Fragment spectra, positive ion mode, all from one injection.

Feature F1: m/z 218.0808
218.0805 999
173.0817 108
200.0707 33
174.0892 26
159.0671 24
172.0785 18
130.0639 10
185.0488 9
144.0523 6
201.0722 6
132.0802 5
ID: The ion is C12H12NO3+. This scan alone may not settle the call. RT = 95 s

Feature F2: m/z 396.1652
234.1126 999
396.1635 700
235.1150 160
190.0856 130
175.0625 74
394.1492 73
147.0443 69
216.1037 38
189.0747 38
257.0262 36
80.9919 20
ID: Ion C19H26NO8+, likely [M+H]+ of C19H25NO8; structure open. (p = 0.88). RT = 81 s.
Annotated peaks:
147.0443: C9H7O2+
190.0856: C11H12NO2+
234.1126: C13H16NO3+ loss of C6H10O5
396.1635: precursor
Structure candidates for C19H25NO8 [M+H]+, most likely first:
CC(O)Cc1cc(=O)c2cc(OC3OC(CO)C(O)C(O)C3O)ccc2n1C (in silico) (0.12)
something else (0.88)

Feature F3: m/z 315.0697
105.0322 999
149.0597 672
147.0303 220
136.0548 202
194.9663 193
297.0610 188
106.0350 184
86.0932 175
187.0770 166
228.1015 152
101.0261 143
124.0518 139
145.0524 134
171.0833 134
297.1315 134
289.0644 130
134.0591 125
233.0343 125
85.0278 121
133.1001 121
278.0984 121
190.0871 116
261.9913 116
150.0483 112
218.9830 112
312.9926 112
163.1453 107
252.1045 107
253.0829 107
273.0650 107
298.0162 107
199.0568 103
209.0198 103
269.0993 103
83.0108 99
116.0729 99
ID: Ion formula probably C13H15O9+. This scan alone may not settle the call. Much of the strong signal is not assigned to this ion. RT = 84 s

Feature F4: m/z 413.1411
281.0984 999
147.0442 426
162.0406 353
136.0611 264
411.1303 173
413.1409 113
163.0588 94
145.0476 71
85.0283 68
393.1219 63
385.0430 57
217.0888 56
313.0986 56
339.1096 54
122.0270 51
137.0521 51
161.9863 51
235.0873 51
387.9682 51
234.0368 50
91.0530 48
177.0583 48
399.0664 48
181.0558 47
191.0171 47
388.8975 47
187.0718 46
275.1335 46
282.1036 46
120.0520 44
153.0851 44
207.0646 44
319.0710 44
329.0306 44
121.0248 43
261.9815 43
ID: Likely N6-Threonylcarbamoyladenosine, CC(O)C(NC(=O)Nc1ncnc2c1ncn2C1OC(CO)C(O)C1O)C(=O)O or a close isomer (C15H20N6O8, [M+H]+). Likely class: Purine nucleosides. (p = 0.74). RT = 92 s.
Annotated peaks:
85.0283: C4H5O2+
91.0530: C7H7+
147.0442: C9H7O2+
281.0984: C10H13N6O4+ loss of C5H8O4
413.1409: precursor
Structure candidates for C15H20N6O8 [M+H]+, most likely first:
N6-Threonylcarbamoyladenosine, CC(O)C(NC(=O)Nc1ncnc2c1ncn2C1OC(CO)C(O)C1O)C(=O)O (0.43)
CC(O)C(NC(=O)Nc1ncnc2c1ncn2C1(O)COC(CO)C1O)C(=O)O (0.09)
CC(O)C(NC(=O)Nc1ncnc2c1ncn2C1(CO)OCC(O)C1O)C(=O)O (0.05)
something else (0.43)

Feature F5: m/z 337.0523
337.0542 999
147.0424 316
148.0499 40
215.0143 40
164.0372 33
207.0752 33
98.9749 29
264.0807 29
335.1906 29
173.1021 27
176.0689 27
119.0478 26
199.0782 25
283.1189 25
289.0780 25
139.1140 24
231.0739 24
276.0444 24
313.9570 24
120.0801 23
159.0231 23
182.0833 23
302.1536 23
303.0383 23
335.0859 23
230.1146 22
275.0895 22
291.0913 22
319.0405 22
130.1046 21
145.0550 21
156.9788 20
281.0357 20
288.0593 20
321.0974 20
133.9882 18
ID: Ion C13H14NaO9+, likely [M+Na]+ of C13H14O9; structure open. This ion alone may not settle the call. (p = 0.82). RT = 86 s.
Annotated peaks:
215.0143: C6H8NaO7+ loss of C7H6O2
319.0405: C13H12NaO8+ loss of H2O
337.0542: precursor

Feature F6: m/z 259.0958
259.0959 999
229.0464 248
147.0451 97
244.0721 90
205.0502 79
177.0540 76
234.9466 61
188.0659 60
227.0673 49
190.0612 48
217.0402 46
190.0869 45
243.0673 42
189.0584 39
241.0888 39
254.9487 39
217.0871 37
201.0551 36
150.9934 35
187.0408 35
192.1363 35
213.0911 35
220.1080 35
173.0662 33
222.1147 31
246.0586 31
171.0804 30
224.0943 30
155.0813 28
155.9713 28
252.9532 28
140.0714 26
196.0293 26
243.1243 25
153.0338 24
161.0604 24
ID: The ion is C15H15O4+. RT = 92 s

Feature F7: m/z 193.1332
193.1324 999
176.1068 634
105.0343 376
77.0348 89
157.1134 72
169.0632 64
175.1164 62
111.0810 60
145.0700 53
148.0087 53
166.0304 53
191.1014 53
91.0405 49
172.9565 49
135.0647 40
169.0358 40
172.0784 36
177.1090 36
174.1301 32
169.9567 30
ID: [M+H]+ of C11H16N2O; best candidate, uncertain: Aminobutyl benzamide, NCCCCNC(=O)c1ccccc1. Likely class: Benzene and substituted derivatives. This scan alone may not settle the call. (p = 0.63). RT = 77 s.
Annotated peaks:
105.0343: C7H5O+ loss of C4H12N2
111.0810: C7H11O+ loss of C4H6N2
176.1068: C11H14NO+ loss of NH3
193.1324: precursor
Structure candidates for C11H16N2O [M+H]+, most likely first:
Aminobutyl benzamide, NCCCCNC(=O)c1ccccc1 (0.63)
something else (0.37)

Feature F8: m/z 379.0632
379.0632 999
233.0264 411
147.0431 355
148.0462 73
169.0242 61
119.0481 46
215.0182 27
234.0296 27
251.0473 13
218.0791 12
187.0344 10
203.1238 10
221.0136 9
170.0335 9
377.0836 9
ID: [M+Na]+ of C15H16O10; best candidate, uncertain: Coumaroyl + C6H9O8, O=C(C=Cc1ccc(O)cc1)OC(C(=O)O)C(O)C(O)C(O)C(=O)O. (p = 0.65). RT = 94 s.
Annotated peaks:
119.0481: C8H7O+
147.0431: C9H7O2+
169.0242: C9H6NaO2+
215.0182: C8H7O7+ loss of C7H9NaO3
233.0264: C6H10NaO8+ loss of C9H6O2
379.0632: precursor
Structure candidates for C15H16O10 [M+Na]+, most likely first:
Coumaroyl + C6H9O8, O=C(C=Cc1ccc(O)cc1)OC(C(=O)O)C(O)C(O)C(O)C(=O)O (0.65)
something else (0.35)

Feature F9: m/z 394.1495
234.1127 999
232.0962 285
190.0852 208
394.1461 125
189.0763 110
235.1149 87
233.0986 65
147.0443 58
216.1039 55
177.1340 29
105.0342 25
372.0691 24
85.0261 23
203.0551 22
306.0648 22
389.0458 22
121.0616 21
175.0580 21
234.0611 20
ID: Ion C19H24NO8+, likely [M+H]+ of C19H23NO8; structure open. (p = 0.72). RT = 80 s.
Annotated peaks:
147.0443: C9H7O2+
189.0763: C8H13O5+
190.0852: C11H12NO2+
232.0962: C13H14NO3+ loss of C6H10O5
234.1127: C13H16NO3+ loss of C6H8O5
394.1461: precursor

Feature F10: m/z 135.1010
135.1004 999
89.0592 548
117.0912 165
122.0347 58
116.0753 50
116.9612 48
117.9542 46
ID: Ion C6H15O3+, likely [M+H]+ of C6H14O3; structure open. (p = 0.81). RT = 79 s.
Annotated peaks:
89.0592: C4H9O2+ loss of C2H6O
117.0912: C6H13O2+ loss of H2O
135.1004: precursor
Structure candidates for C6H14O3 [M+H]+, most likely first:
2-(2-Ethoxyethoxy)ethanol, CCOCCOCCO (0.14)
something else (0.86)

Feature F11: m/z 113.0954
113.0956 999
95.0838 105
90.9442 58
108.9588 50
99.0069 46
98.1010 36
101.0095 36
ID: The ion is C7H13O+. This scan alone may not settle the call. RT = 93 s

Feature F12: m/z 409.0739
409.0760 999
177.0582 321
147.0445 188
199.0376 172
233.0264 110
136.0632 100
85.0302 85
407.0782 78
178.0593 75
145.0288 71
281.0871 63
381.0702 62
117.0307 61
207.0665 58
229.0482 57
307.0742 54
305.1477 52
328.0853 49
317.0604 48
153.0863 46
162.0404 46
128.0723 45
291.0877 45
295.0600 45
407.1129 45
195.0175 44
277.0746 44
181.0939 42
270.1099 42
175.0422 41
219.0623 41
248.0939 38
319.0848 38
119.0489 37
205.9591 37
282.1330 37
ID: The ion is C16H18NaO11+. This scan alone may not settle the call. RT = 91 s

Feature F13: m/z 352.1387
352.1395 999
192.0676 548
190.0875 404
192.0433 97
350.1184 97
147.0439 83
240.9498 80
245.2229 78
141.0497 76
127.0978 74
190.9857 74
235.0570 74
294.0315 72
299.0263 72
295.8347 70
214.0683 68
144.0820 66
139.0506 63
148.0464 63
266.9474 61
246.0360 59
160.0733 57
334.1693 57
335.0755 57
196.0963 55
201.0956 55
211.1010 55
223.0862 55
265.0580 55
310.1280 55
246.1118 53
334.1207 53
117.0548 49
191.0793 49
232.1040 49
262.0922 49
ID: The ion is C17H22NO7+. This scan alone may not settle the call. RT = 91 s

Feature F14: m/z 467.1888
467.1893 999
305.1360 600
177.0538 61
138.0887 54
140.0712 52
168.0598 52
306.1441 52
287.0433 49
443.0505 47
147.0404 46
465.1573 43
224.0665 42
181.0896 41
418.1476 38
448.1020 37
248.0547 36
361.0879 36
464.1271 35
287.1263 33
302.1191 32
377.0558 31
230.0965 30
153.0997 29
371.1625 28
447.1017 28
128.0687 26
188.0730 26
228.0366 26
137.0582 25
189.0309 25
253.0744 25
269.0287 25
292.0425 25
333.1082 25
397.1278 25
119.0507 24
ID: Ion C21H32NaO10+, likely [M+Na]+ of C21H32O10; structure open. This scan alone may not settle the call. (p = 0.73). RT = 90 s.
Annotated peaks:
147.0404: C7H8NaO2+
177.0538: C10H9O3+
287.1263: C15H20NaO4+ loss of C6H12O6
305.1360: C15H22NaO5+ loss of C6H10O5
467.1893: precursor

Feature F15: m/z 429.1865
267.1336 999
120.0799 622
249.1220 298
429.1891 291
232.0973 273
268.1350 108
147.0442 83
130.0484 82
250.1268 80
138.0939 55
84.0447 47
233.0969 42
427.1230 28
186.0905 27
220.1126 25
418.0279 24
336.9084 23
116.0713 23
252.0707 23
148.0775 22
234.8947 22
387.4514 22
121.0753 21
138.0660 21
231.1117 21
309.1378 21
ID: Ion C19H29N2O9+, likely [M+H]+ of C19H28N2O9; structure open. (p = 0.83). RT = 77 s.
Annotated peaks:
84.0447: C4H6NO+
120.0799: C8H10N+
130.0484: C5H8NO3+
147.0442: C9H7O2+
232.0973: C13H14NO3+ loss of C6H15NO6
233.0969: C17H13O+ loss of C2H16N2O8
249.1220: C13H17N2O3+ loss of C6H12O6
267.1336: C13H19N2O4+ loss of C6H10O5
429.1891: precursor

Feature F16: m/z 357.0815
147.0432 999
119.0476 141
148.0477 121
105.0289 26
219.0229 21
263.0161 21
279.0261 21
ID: Ion formula probably C15H17O10+. This ion alone may not settle the call. (p = 0.67). RT = 87 s.
Annotated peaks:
119.0476: C8H7O+
147.0432: C9H7O2+

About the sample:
Sample origin: Citrus sinensis
MS platform: maXis 4G
Preparation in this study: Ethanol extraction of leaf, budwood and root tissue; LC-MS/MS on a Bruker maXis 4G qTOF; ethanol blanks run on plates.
Sample: strain: Hamlin scion; extract: ethanol; material: Roots
Project: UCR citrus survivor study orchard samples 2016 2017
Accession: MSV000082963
